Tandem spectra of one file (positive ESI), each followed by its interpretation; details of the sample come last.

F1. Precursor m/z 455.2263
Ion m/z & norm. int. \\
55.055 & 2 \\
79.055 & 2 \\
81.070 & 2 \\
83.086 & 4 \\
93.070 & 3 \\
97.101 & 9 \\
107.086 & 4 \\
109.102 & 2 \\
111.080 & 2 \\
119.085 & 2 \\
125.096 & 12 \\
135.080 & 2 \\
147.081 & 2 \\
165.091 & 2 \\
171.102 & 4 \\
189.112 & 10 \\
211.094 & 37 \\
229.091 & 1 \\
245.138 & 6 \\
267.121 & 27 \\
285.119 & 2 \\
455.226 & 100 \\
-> Tentative composition C21H36NaO9+. RT 3.9 min.
Peaks: m/z 55.055 C4H7+ | m/z 79.055 C6H7+ | m/z 81.070 C6H9+ | m/z 83.086 C6H11+ | m/z 93.070 C7H9+ | m/z 97.101 C7H13+ | m/z 107.086 C8H11+ | m/z 109.102 C8H13+ | m/z 111.080 C7H11O+ | m/z 119.085 C9H11+ | m/z 125.096 C8H13O+ | m/z 135.080 C9H11O+ | m/z 147.081 C10H11O+ | m/z 165.091 C10H13O2+ | m/z 171.102 C9H15O3+ | m/z 189.112 C9H17O4+ | m/z 211.094 C9H16NaO4+ | m/z 245.138 C12H21O5+ | m/z 267.121 C12H20NaO5+ | m/z 285.119 C10H21O9+ | m/z 455.226 C21H36NaO9+ (precursor)

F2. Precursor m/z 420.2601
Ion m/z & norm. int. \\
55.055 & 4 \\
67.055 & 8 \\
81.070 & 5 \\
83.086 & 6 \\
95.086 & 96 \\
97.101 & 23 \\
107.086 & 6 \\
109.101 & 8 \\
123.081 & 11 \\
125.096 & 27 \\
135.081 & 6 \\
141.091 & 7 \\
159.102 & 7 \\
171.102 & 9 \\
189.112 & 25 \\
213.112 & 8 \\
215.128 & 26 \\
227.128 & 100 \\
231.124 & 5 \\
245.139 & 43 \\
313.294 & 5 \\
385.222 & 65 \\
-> Tentative composition C20H38NO8+. RT 3.9 min.
Peaks: m/z 55.055 C4H7+ | m/z 67.055 C5H7+ | m/z 81.070 C6H9+ | m/z 83.086 C6H11+ | m/z 95.086 C7H11+ | m/z 97.101 C7H13+ | m/z 107.086 C8H11+ | m/z 109.101 C8H13+ | m/z 123.081 C8H11O+ | m/z 125.096 C8H13O+ | m/z 135.081 C9H11O+ | m/z 141.091 C8H13O2+ | m/z 159.102 C8H15O3+ | m/z 171.102 C9H15O3+ | m/z 189.112 C9H17O4+ | m/z 213.112 C11H17O4+ | m/z 215.128 C11H19O4+ | m/z 227.128 C12H19O4+ | m/z 231.124 C11H19O5+ | m/z 245.139 C12H21O5+ | m/z 385.222 C20H33O7+ loss of H2O + NH3

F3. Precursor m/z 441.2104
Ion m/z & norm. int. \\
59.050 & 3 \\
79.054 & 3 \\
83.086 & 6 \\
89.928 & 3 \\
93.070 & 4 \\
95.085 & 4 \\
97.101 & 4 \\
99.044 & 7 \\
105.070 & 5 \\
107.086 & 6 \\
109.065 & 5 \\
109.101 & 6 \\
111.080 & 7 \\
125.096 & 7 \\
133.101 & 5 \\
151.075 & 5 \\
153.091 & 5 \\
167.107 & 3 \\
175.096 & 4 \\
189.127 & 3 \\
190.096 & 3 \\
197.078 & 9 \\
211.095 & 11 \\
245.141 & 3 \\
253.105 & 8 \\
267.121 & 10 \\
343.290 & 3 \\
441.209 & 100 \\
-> Tentative composition C20H34NaO9+. RT 3.8 min.
Peaks: m/z 59.050 C3H7O+ | m/z 79.054 C6H7+ | m/z 83.086 C6H11+ | m/z 93.070 C7H9+ | m/z 95.085 C7H11+ | m/z 97.101 C7H13+ | m/z 99.044 C5H7O2+ | m/z 105.070 C8H9+ | m/z 107.086 C8H11+ | m/z 109.065 C7H9O+ | m/z 109.101 C8H13+ | m/z 111.080 C7H11O+ | m/z 125.096 C8H13O+ | m/z 133.101 C10H13+ | m/z 151.075 C9H11O2+ | m/z 153.091 C9H13O2+ | m/z 167.107 C10H15O2+ | m/z 175.096 C8H15O4+ | m/z 189.127 C13H17O+ | m/z 197.078 C8H14NaO4+ | m/z 211.095 C9H16NaO4+ | m/z 253.105 C11H18NaO5+ | m/z 267.121 C12H20NaO5+ | m/z 441.209 C20H34NaO9+ (precursor)

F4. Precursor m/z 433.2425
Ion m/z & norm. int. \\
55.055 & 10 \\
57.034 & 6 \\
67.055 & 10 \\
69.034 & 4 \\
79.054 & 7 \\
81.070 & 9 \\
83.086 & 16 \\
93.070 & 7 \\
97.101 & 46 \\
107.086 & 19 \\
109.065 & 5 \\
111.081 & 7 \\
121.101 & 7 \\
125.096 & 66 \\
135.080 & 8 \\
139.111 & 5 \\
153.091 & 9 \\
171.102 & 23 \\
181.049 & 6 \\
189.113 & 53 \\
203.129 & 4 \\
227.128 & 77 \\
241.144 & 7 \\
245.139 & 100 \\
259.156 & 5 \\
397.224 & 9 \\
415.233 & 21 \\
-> Probably not a sample metabolite as such: magnesium adduct ion, MgC18H39N3O5S+. RT 4.0 min.

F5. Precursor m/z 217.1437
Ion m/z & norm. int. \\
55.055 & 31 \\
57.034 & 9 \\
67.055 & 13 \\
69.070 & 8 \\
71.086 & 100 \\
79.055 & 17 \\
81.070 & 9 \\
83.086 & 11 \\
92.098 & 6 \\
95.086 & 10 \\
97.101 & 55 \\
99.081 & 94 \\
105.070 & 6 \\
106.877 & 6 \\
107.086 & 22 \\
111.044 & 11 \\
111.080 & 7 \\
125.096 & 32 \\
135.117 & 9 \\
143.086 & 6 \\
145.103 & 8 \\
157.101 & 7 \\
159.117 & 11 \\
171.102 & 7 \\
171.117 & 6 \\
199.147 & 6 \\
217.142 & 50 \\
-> Ion C11H21O4+, likely [M+H]+ of C11H20O4; structure open. RT 3.8 min.
Peaks: m/z 55.055 C4H7+ | m/z 57.034 C3H5O+ | m/z 67.055 C5H7+ | m/z 69.070 C5H9+ | m/z 71.086 C5H11+ | m/z 79.055 C6H7+ | m/z 81.070 C6H9+ | m/z 83.086 C6H11+ | m/z 95.086 C7H11+ | m/z 97.101 C7H13+ | m/z 99.081 C6H11O+ | m/z 105.070 C8H9+ | m/z 107.086 C8H11+ | m/z 111.044 C6H7O2+ | m/z 111.080 C7H11O+ | m/z 125.096 C8H13O+ loss of C3H8O3 | m/z 135.117 C10H15+ loss of CH6O4 | m/z 171.102 C9H15O3+ loss of C2H6O | m/z 217.142 C11H21O4+ (precursor)
Possible structures for C11H20O4 [M+H]+ (probability): ethyl 2-hydroxy-4-oxononanoate, CCCCCC(=O)CC(O)C(=O)OCC (24%) | not listed (76%)

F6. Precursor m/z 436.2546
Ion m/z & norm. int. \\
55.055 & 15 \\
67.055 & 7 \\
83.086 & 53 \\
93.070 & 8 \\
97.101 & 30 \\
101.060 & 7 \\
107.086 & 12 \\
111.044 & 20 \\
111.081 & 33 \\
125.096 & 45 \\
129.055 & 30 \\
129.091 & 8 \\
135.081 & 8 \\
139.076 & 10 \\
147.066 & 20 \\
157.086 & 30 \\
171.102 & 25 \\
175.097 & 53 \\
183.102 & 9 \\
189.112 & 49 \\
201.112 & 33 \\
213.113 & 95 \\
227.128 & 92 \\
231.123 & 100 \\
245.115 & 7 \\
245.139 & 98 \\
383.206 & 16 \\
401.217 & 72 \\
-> Tentative composition C20H38NO9+. RT 3.8 min.
Peaks: m/z 55.055 C4H7+ | m/z 67.055 C5H7+ | m/z 83.086 C6H11+ | m/z 93.070 C7H9+ | m/z 97.101 C7H13+ | m/z 101.060 C5H9O2+ | m/z 107.086 C8H11+ | m/z 111.044 C6H7O2+ | m/z 111.081 C7H11O+ | m/z 125.096 C8H13O+ | m/z 129.055 C6H9O3+ | m/z 129.091 C7H13O2+ | m/z 135.081 C9H11O+ | m/z 139.076 C8H11O2+ | m/z 147.066 C6H11O4+ | m/z 157.086 C8H13O3+ | m/z 171.102 C9H15O3+ | m/z 175.097 C8H15O4+ | m/z 183.102 C10H15O3+ | m/z 189.112 C9H17O4+ | m/z 201.112 C10H17O4+ | m/z 213.113 C11H17O4+ | m/z 227.128 C12H19O4+ | m/z 231.123 C11H19O5+ | m/z 245.139 C12H21O5+ | m/z 383.206 C20H31O7+ loss of 2 H2O + NH3 | m/z 401.217 C20H33O8+ loss of H2O + NH3

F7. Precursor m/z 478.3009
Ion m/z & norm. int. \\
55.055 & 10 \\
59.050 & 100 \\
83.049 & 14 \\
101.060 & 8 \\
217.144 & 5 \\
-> Tentative composition C23H44NO9+. RT 3.9 min.
Peaks: m/z 55.055 C4H7+ | m/z 59.050 C3H7O+ | m/z 83.049 C5H7O+ | m/z 101.060 C5H9O2+ | m/z 217.144 C11H21O4+

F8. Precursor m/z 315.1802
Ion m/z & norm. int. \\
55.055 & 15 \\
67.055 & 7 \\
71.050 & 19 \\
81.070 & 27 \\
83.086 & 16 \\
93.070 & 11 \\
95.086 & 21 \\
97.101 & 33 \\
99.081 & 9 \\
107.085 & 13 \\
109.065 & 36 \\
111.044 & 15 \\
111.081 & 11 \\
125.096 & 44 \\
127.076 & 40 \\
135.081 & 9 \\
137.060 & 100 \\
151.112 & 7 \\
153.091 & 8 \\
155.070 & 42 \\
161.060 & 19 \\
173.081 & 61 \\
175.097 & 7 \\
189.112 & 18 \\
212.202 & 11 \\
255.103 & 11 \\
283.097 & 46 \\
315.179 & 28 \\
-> Tentative composition C16H27O6+. RT 3.9 min.
Peaks: m/z 55.055 C4H7+ | m/z 67.055 C5H7+ | m/z 71.050 C4H7O+ | m/z 81.070 C6H9+ | m/z 83.086 C6H11+ | m/z 93.070 C7H9+ | m/z 95.086 C7H11+ | m/z 97.101 C7H13+ | m/z 99.081 C6H11O+ | m/z 107.085 C8H11+ | m/z 109.065 C7H9O+ | m/z 111.044 C6H7O2+ | m/z 111.081 C7H11O+ | m/z 125.096 C8H13O+ | m/z 127.076 C7H11O2+ | m/z 135.081 C9H11O+ | m/z 137.060 C8H9O2+ | m/z 151.112 C10H15O+ | m/z 153.091 C9H13O2+ | m/z 155.070 C8H11O3+ | m/z 161.060 C10H9O2+ | m/z 173.081 C8H13O4+ | m/z 175.097 C8H15O4+ | m/z 189.112 C9H17O4+ | m/z 315.179 C16H27O6+ (precursor)

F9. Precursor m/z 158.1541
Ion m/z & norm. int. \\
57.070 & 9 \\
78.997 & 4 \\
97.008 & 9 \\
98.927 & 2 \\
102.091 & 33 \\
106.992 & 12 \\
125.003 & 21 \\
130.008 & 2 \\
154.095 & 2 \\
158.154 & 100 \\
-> Ion C9H20NO+, likely [M+H]+ of C9H19NO; structure open. RT 4.1 min.

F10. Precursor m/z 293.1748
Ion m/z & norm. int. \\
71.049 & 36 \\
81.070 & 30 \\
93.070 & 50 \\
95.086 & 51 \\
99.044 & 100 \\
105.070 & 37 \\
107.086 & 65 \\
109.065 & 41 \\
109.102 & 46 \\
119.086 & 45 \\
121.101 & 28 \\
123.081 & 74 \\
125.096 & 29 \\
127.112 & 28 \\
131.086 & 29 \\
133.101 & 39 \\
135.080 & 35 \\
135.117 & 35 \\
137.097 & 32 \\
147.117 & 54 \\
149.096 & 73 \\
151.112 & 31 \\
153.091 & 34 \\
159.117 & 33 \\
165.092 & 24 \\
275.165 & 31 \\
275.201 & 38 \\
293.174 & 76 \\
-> Composition C17H25O4+; not identified further. A better scan would help confirm this. RT 3.9 min.
Peaks: m/z 71.049 C4H7O+ | m/z 81.070 C6H9+ | m/z 93.070 C7H9+ | m/z 95.086 C7H11+ | m/z 99.044 C5H7O2+ | m/z 105.070 C8H9+ | m/z 107.086 C8H11+ | m/z 109.065 C7H9O+ | m/z 109.102 C8H13+ | m/z 119.086 C9H11+ | m/z 121.101 C9H13+ | m/z 123.081 C8H11O+ | m/z 125.096 C8H13O+ | m/z 127.112 C8H15O+ | m/z 131.086 C10H11+ | m/z 133.101 C10H13+ | m/z 135.080 C9H11O+ | m/z 135.117 C10H15+ | m/z 137.097 C9H13O+ | m/z 147.117 C11H15+ | m/z 149.096 C10H13O+ | m/z 151.112 C10H15O+ | m/z 153.091 C9H13O2+ | m/z 159.117 C12H15+ | m/z 165.092 C10H13O2+ | m/z 275.165 C17H23O3+ loss of H2O | m/z 293.174 C17H25O4+ (precursor)

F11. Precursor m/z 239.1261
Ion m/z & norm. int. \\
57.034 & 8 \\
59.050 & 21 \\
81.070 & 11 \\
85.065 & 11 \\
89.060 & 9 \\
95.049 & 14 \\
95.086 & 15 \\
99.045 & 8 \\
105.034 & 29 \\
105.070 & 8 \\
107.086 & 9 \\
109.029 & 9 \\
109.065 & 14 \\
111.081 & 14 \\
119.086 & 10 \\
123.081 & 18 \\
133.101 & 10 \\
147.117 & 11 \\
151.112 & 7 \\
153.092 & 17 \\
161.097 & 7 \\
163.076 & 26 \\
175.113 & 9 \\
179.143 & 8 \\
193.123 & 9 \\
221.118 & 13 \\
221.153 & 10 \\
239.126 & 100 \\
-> Fragments with one fitting formula: 151.112 C10H15O+, 147.117 C11H15+, 133.101 C10H13+, 111.081 C7H11O+, 107.086 C8H11+, 99.045 C5H7O2+, 95.086 C7H11+, 95.049 C6H7O+, 89.060 C4H9O2+, 85.065 C5H9O+, 81.070 C6H9+, 59.050 C3H7O+. Often a marker: 89.060 (polyethylene glycol unit); isomers are possible. RT 4.0 min.

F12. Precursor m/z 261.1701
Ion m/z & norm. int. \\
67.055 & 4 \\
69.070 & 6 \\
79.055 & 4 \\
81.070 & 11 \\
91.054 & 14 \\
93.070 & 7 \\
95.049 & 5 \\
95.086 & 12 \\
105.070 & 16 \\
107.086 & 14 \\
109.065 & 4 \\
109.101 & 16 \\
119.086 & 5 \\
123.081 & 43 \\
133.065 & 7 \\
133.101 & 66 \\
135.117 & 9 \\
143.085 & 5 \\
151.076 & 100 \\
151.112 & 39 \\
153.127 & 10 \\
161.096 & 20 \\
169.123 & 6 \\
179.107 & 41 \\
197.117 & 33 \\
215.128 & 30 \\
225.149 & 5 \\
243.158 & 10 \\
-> Ion C13H25O5+, likely [M+H]+ of C13H24O5; structure open. RT 3.8 min.
Peaks: m/z 67.055 C5H7+ | m/z 69.070 C5H9+ | m/z 79.055 C6H7+ | m/z 81.070 C6H9+ | m/z 91.054 C7H7+ | m/z 93.070 C7H9+ | m/z 95.049 C6H7O+ | m/z 95.086 C7H11+ | m/z 105.070 C8H9+ | m/z 107.086 C8H11+ | m/z 109.065 C7H9O+ | m/z 109.101 C8H13+ | m/z 119.086 C9H11+ | m/z 123.081 C8H11O+ | m/z 133.065 C9H9O+ | m/z 133.101 C10H13+ | m/z 135.117 C10H15+ | m/z 143.085 C11H11+ | m/z 151.112 C10H15O+ | m/z 153.127 C10H17O+ | m/z 161.096 C11H13O+ | m/z 169.123 C10H17O2+ loss of C3H8O3 | m/z 179.107 C11H15O2+ loss of C2H10O3 | m/z 197.117 C11H17O3+ loss of C2H8O2 | m/z 215.128 C11H19O4+ loss of C2H6O | m/z 225.149 C13H21O3+ loss of 2 H2O

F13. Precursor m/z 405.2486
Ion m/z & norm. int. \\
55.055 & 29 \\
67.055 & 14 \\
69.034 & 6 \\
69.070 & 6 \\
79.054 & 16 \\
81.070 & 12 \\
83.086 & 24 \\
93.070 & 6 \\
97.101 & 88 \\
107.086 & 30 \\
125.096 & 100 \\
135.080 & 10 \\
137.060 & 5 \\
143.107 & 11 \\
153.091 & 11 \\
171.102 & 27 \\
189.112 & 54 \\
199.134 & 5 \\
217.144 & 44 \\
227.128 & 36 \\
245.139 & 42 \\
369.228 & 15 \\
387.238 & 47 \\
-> Tentative composition C20H37O8+. RT 3.8 min.
Peaks: m/z 55.055 C4H7+ | m/z 67.055 C5H7+ | m/z 69.034 C4H5O+ | m/z 69.070 C5H9+ | m/z 79.054 C6H7+ | m/z 81.070 C6H9+ | m/z 83.086 C6H11+ | m/z 93.070 C7H9+ | m/z 97.101 C7H13+ | m/z 107.086 C8H11+ | m/z 125.096 C8H13O+ | m/z 135.080 C9H11O+ | m/z 137.060 C8H9O2+ | m/z 143.107 C8H15O2+ | m/z 153.091 C9H13O2+ | m/z 171.102 C9H15O3+ | m/z 189.112 C9H17O4+ | m/z 199.134 C11H19O3+ | m/z 217.144 C11H21O4+ | m/z 227.128 C12H19O4+ | m/z 245.139 C12H21O5+ | m/z 369.228 C20H33O6+ loss of 2 H2O | m/z 387.238 C20H35O7+ loss of H2O

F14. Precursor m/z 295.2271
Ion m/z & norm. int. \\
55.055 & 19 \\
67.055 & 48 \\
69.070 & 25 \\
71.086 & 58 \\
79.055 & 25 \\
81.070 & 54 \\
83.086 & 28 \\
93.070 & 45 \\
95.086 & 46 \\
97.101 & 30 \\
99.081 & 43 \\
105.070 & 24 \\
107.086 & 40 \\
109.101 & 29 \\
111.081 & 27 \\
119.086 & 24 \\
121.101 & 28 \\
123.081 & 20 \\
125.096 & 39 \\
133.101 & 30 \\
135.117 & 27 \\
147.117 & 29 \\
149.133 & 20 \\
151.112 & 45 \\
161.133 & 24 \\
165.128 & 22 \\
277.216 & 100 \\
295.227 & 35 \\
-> Ion C18H31O3+, likely [M+H]+ of C18H30O3; structure open. Class: Fatty Acyls. RT 3.8 min.
Peaks: m/z 55.055 C4H7+ | m/z 67.055 C5H7+ | m/z 69.070 C5H9+ | m/z 71.086 C5H11+ | m/z 79.055 C6H7+ | m/z 81.070 C6H9+ | m/z 83.086 C6H11+ | m/z 93.070 C7H9+ | m/z 95.086 C7H11+ | m/z 97.101 C7H13+ | m/z 99.081 C6H11O+ | m/z 105.070 C8H9+ | m/z 107.086 C8H11+ | m/z 109.101 C8H13+ | m/z 111.081 C7H11O+ | m/z 119.086 C9H11+ | m/z 121.101 C9H13+ | m/z 123.081 C8H11O+ | m/z 125.096 C8H13O+ | m/z 133.101 C10H13+ | m/z 135.117 C10H15+ | m/z 147.117 C11H15+ | m/z 149.133 C11H17+ | m/z 151.112 C10H15O+ | m/z 161.133 C12H17+ | m/z 165.128 C11H17O+ | m/z 277.216 C18H29O2+ loss of H2O | m/z 295.227 C18H31O3+ (precursor)

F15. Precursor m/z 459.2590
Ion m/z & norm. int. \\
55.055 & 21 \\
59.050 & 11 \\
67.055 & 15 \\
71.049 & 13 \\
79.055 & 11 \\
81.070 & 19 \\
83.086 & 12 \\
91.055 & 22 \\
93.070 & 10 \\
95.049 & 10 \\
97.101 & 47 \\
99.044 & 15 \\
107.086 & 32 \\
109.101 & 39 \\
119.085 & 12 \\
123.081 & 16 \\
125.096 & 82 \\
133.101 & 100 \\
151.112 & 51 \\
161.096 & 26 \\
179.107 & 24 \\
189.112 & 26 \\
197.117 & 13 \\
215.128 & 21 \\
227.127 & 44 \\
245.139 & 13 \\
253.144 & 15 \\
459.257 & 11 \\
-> Tentative composition C23H39O9+. RT 3.9 min.
Peaks: m/z 55.055 C4H7+ | m/z 59.050 C3H7O+ | m/z 67.055 C5H7+ | m/z 71.049 C4H7O+ | m/z 79.055 C6H7+ | m/z 81.070 C6H9+ | m/z 83.086 C6H11+ | m/z 91.055 C7H7+ | m/z 93.070 C7H9+ | m/z 95.049 C6H7O+ | m/z 97.101 C7H13+ | m/z 99.044 C5H7O2+ | m/z 107.086 C8H11+ | m/z 109.101 C8H13+ | m/z 119.085 C9H11+ | m/z 123.081 C8H11O+ | m/z 125.096 C8H13O+ | m/z 133.101 C10H13+ | m/z 151.112 C10H15O+ | m/z 161.096 C11H13O+ | m/z 179.107 C11H15O2+ | m/z 189.112 C9H17O4+ | m/z 197.117 C11H17O3+ | m/z 215.128 C11H19O4+ | m/z 227.127 C12H19O4+ | m/z 245.139 C12H21O5+ | m/z 253.144 C14H21O4+ | m/z 459.257 C23H39O9+ (precursor)

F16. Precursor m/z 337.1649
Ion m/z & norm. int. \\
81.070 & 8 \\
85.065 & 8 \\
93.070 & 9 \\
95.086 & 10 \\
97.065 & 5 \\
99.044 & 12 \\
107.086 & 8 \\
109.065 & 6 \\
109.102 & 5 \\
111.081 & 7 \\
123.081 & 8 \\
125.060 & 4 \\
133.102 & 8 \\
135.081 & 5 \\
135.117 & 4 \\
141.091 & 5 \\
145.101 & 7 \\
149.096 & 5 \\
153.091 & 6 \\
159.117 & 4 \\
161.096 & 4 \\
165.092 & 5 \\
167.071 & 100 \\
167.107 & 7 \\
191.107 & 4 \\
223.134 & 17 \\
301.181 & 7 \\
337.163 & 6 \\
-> Tentative composition C18H25O6+. RT 4.0 min.
Peaks: m/z 81.070 C6H9+ | m/z 85.065 C5H9O+ | m/z 93.070 C7H9+ | m/z 95.086 C7H11+ | m/z 97.065 C6H9O+ | m/z 99.044 C5H7O2+ | m/z 107.086 C8H11+ | m/z 109.065 C7H9O+ | m/z 109.102 C8H13+ | m/z 111.081 C7H11O+ | m/z 123.081 C8H11O+ | m/z 125.060 C7H9O2+ | m/z 133.102 C10H13+ | m/z 135.081 C9H11O+ | m/z 135.117 C10H15+ | m/z 141.091 C8H13O2+ | m/z 145.101 C11H13+ | m/z 149.096 C10H13O+ | m/z 153.091 C9H13O2+ | m/z 159.117 C12H15+ | m/z 161.096 C11H13O+ | m/z 165.092 C10H13O2+ | m/z 167.071 C9H11O3+ | m/z 167.107 C10H15O2+ | m/z 191.107 C12H15O2+ | m/z 223.134 C13H19O3+ | m/z 337.163 C18H25O6+ (precursor)

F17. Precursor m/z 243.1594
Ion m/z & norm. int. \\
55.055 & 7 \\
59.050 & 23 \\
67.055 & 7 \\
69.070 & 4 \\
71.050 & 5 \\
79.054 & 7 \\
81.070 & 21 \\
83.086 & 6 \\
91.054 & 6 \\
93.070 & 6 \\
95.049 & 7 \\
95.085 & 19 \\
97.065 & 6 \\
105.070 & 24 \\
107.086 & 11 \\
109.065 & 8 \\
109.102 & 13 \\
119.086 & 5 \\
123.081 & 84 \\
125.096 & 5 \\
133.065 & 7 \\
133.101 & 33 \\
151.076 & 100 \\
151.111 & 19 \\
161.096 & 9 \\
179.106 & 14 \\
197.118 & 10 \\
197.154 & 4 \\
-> Composition C13H23O4+; not identified further. RT 3.8 min.
Peaks: m/z 55.055 C4H7+ | m/z 59.050 C3H7O+ | m/z 67.055 C5H7+ | m/z 69.070 C5H9+ | m/z 71.050 C4H7O+ | m/z 79.054 C6H7+ | m/z 81.070 C6H9+ | m/z 83.086 C6H11+ | m/z 91.054 C7H7+ | m/z 93.070 C7H9+ | m/z 95.049 C6H7O+ | m/z 95.085 C7H11+ | m/z 97.065 C6H9O+ | m/z 105.070 C8H9+ | m/z 107.086 C8H11+ | m/z 109.065 C7H9O+ | m/z 109.102 C8H13+ | m/z 119.086 C9H11+ | m/z 123.081 C8H11O+ | m/z 125.096 C8H13O+ | m/z 133.065 C9H9O+ | m/z 133.101 C10H13+ | m/z 151.111 C10H15O+ loss of C3H8O3 | m/z 161.096 C11H13O+ loss of C2H10O3 | m/z 179.106 C11H15O2+ loss of C2H8O2 | m/z 197.118 C11H17O3+ loss of C2H6O | m/z 197.154 C12H21O2+ loss of CH2O2

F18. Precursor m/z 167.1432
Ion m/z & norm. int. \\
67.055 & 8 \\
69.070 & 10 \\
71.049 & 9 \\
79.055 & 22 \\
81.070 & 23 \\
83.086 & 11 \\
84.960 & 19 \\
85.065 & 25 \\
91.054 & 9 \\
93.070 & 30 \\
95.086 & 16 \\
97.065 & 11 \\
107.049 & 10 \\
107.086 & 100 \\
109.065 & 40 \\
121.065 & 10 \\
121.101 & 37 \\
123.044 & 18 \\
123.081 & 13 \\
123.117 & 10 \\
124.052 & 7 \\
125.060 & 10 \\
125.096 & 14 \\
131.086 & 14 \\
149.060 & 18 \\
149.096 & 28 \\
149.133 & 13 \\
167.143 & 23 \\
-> Ion C11H19O+, likely [M+H]+ of C11H18O; structure open. RT 3.8 min.
Peaks: m/z 67.055 C5H7+ | m/z 69.070 C5H9+ loss of C6H10O | m/z 71.049 C4H7O+ loss of C7H12 | m/z 79.055 C6H7+ loss of C5H12O | m/z 81.070 C6H9+ loss of C5H10O | m/z 83.086 C6H11+ loss of C5H8O | m/z 85.065 C5H9O+ loss of C6H10 | m/z 91.054 C7H7+ loss of C4H12O | m/z 93.070 C7H9+ loss of C4H10O | m/z 95.086 C7H11+ loss of C4H8O | m/z 97.065 C6H9O+ loss of C5H10 | m/z 107.086 C8H11+ loss of C3H8O | m/z 109.065 C7H9O+ loss of C4H10 | m/z 121.101 C9H13+ loss of C2H6O | m/z 123.081 C8H11O+ loss of C3H8 | m/z 123.117 C9H15+ loss of C2H4O | m/z 125.096 C8H13O+ loss of C3H6 | m/z 149.133 C11H17+ loss of H2O | m/z 167.143 C11H19O+ (precursor)
Possible structures for C11H18O [M+H]+ (probability): Nopol, CC1(C)C2CC=C(CCO)C1C2 (12%) | not listed (88%)

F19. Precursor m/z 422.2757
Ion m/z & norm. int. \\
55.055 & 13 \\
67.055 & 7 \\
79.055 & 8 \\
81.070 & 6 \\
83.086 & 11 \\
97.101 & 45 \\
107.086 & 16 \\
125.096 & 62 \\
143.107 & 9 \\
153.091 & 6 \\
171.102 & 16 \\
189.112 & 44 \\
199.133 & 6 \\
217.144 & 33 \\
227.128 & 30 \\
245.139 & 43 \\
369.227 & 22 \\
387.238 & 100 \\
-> Tentative composition C20H40NO8+. RT 3.9 min.
Peaks: m/z 55.055 C4H7+ | m/z 67.055 C5H7+ | m/z 79.055 C6H7+ | m/z 81.070 C6H9+ | m/z 83.086 C6H11+ | m/z 97.101 C7H13+ | m/z 107.086 C8H11+ | m/z 125.096 C8H13O+ | m/z 143.107 C8H15O2+ | m/z 153.091 C9H13O2+ | m/z 171.102 C9H15O3+ | m/z 189.112 C9H17O4+ | m/z 199.133 C11H19O3+ | m/z 217.144 C11H21O4+ | m/z 227.128 C12H19O4+ | m/z 245.139 C12H21O5+ | m/z 369.227 C20H33O6+ loss of 2 H2O + NH3 | m/z 387.238 C20H35O7+ loss of H2O + NH3

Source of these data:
Sample origin: Homo sapiens
Mass spectrometer: Q Exactive
This injection: material: skin swab
Title: Pharm vs Control Skin study
